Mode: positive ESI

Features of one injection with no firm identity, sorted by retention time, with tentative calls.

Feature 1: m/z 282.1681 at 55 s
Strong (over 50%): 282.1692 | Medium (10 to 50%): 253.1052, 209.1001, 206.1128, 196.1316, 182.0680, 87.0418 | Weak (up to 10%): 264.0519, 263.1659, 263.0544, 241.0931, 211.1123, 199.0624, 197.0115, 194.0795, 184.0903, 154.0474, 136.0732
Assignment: No confident formula. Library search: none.

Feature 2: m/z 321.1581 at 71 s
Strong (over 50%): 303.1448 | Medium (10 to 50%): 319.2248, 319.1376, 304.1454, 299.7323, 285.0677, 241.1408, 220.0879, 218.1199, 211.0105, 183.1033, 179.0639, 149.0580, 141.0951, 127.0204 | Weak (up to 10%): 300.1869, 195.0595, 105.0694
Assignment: Mass differences fit C6H12O6 to 141.0951. Low-mass fragments fit 105.0694 C8H9+. No confident formula. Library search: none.

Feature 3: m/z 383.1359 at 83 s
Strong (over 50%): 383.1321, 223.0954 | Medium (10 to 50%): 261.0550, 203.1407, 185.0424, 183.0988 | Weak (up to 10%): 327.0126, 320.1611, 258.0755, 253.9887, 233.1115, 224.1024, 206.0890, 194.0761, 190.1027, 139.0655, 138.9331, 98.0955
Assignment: Low-mass fragments fit 98.0955 C6H12N+. No confident formula. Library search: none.

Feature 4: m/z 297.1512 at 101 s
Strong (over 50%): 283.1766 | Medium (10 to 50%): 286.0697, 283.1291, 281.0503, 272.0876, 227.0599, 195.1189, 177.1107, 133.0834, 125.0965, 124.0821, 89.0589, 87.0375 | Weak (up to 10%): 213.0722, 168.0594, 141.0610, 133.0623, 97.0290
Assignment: Low-mass fragments fit 89.0589 C4H9O2+. No confident formula. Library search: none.

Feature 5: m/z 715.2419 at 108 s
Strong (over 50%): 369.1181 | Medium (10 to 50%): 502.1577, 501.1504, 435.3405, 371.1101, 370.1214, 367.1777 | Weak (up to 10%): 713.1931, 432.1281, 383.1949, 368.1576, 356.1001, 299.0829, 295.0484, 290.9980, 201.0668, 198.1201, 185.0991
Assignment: Tentative composition C32H43O18+. A better scan would help confirm this.

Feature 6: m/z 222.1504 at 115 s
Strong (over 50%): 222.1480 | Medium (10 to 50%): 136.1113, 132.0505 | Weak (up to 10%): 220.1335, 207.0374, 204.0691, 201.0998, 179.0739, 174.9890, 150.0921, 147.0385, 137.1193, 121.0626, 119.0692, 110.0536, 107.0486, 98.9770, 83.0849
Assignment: No confident formula. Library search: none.

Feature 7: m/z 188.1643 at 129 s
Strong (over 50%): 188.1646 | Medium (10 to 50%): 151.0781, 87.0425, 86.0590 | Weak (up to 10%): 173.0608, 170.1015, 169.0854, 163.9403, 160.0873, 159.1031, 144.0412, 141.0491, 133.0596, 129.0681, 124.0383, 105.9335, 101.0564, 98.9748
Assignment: Tentative composition C10H22NO2+.

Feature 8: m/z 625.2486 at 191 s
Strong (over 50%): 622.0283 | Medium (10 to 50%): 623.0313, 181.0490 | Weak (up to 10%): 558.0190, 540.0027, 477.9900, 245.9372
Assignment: Tentative composition C30H41O14+. Some main peaks are unassigned, so the spectrum may be mixed.

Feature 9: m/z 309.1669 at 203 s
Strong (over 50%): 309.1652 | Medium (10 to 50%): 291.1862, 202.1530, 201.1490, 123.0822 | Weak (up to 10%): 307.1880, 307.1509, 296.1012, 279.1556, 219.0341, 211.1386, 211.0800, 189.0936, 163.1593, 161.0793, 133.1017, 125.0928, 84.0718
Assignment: Mass differences fit CH2O to 279.1556. No confident formula. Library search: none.

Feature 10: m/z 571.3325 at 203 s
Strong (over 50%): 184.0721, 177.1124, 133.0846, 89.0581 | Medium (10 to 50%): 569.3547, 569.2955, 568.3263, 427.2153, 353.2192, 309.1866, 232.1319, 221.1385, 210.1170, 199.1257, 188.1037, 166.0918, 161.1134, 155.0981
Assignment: No confident formula. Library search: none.

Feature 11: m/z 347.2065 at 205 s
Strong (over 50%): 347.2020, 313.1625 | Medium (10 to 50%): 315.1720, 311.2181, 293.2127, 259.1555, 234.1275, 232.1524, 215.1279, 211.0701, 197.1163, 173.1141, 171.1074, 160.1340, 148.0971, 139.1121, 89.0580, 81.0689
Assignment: No confident formula. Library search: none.

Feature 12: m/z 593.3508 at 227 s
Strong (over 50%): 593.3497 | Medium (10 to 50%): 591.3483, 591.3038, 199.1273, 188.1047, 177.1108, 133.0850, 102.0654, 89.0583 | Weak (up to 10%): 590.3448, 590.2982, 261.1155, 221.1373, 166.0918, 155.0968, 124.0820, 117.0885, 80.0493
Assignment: Low-mass fragments fit 133.0850 C6H13O3+, 102.0654 C3H8N3O+, 80.0493 C5H6N+. No confident formula. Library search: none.

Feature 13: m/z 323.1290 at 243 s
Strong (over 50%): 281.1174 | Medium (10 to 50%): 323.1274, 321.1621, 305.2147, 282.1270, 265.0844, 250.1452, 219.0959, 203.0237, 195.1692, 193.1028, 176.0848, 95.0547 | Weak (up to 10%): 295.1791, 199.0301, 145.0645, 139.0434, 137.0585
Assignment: The ion is C20H19O4+. A better scan would help confirm this.

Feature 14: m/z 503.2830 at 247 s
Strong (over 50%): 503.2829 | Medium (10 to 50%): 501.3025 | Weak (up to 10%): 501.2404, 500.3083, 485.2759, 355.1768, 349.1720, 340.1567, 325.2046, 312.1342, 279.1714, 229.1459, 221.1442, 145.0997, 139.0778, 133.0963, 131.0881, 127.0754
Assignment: Low-mass fragments fit 133.0963 C5H13N2O2+, 127.0754 C7H11O2+. No confident formula. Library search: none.

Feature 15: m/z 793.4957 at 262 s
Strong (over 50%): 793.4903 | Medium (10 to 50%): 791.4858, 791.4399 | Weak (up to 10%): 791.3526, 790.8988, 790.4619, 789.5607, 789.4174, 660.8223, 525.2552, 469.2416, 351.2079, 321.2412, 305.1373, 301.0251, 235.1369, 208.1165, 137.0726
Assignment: No confident formula. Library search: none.

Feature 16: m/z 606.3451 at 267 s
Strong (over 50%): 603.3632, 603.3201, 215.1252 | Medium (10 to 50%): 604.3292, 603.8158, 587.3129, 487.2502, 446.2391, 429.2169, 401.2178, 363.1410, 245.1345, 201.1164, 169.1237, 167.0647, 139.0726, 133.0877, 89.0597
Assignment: Low-mass fragments fit 89.0597 C4H9O2+. No confident formula. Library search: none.

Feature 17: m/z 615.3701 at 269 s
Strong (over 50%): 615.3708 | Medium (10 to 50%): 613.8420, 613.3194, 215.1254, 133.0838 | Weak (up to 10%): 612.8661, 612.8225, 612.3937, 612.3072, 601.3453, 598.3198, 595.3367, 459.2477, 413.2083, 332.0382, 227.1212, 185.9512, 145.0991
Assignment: No confident formula. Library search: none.

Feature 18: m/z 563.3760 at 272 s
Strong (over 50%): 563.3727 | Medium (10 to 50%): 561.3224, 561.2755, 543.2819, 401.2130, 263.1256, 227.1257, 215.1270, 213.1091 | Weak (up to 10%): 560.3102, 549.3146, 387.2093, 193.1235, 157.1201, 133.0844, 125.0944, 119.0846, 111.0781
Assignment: The ion is C27H56NaO10+. Another ion of the same compound would help confirm this.

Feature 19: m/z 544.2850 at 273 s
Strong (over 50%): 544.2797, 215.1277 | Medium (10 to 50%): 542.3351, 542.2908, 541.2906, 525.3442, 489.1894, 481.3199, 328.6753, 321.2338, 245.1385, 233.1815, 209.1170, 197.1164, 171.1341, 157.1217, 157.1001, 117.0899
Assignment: Low-mass fragments fit 157.1217 C9H17O2+, 157.1001 C12H13+. No confident formula. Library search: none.

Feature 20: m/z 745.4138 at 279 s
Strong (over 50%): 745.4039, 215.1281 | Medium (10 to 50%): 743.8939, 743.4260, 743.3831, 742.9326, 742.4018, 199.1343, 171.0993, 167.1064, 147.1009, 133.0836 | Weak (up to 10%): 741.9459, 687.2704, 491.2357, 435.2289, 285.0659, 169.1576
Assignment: Low-mass fragments fit 169.1576 C11H21O+, 167.1064 C10H15O2+, 147.1009 C7H15O3+. No confident formula. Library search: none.

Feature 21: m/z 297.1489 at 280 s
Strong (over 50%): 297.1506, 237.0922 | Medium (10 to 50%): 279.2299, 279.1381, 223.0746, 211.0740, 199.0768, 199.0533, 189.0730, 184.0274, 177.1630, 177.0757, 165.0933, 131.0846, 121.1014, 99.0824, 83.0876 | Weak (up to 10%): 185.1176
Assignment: Mass differences fit H2O to 279.1381. Low-mass fragments fit 131.0846 C10H11+. No confident formula. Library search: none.

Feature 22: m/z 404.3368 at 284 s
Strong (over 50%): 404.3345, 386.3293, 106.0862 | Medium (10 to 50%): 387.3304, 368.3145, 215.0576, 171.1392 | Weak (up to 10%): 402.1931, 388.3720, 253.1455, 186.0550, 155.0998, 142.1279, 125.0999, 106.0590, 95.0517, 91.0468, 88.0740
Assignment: C22H46NO5+; most likely C22H45NO5 as [M+H]+. No structure assigned.

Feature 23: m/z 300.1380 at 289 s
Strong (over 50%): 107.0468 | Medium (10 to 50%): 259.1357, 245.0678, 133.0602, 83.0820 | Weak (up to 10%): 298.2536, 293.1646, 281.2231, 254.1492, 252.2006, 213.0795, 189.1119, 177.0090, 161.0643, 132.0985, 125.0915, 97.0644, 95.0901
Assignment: Low-mass fragments fit 97.0644 C6H9O+. No confident formula. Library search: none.

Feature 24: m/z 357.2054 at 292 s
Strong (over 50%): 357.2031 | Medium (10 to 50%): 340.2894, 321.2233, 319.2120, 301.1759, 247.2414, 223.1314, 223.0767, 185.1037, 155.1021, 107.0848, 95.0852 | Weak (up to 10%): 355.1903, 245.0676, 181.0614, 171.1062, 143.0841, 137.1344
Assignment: Tentative composition C22H29O4+.

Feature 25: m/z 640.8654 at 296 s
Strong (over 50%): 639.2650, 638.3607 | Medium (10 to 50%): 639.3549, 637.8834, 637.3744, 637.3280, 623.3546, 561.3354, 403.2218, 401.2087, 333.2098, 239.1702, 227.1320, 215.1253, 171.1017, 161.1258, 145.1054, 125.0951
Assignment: Low-mass fragments fit 125.0951 C8H13O+. No confident formula. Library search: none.
